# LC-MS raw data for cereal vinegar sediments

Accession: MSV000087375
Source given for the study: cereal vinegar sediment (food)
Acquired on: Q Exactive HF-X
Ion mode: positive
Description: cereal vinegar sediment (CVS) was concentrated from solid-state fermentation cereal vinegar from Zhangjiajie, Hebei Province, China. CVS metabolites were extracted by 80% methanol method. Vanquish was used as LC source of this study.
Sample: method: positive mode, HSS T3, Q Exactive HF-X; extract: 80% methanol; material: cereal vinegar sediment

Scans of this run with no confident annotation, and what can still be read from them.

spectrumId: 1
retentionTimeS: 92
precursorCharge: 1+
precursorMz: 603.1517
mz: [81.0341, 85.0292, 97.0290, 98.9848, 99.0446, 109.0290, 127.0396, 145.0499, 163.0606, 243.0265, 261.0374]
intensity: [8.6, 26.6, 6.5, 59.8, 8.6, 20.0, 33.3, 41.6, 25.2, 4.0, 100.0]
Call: Fragments with one fitting formula: 145.0499 C6H9O4+, 127.0396 C6H7O3+, 85.0292 C4H5O2+.

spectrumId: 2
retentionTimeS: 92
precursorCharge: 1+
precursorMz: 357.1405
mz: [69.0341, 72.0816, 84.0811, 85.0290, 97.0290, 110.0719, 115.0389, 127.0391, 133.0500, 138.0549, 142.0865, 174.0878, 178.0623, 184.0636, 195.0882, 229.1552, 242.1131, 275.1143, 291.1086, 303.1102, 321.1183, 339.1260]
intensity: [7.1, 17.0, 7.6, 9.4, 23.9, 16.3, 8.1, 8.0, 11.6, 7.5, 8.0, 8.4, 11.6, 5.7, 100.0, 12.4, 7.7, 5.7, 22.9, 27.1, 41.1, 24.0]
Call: Neutral losses: 3 H2O to 303.1102, C6H10O5 to 195.0882. Peaks explained: 303.1102 C14H15N4O4+, 195.0882 C8H11N4O2+, 97.0290 C5H5O2+. Ion formula probably C14H21N4O7+.

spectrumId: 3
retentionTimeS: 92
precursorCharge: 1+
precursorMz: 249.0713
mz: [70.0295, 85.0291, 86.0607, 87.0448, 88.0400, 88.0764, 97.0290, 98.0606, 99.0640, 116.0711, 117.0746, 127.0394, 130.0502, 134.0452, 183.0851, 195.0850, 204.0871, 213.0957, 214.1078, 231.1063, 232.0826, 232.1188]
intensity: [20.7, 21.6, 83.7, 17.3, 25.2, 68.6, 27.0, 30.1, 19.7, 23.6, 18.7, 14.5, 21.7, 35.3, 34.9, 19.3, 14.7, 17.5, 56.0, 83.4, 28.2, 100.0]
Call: Neutral losses: HCl to 213.0957. Fragments with one fitting formula: 98.0606 C5H8NO+, 88.0764 C4H10NO+, 86.0607 C4H8NO+.
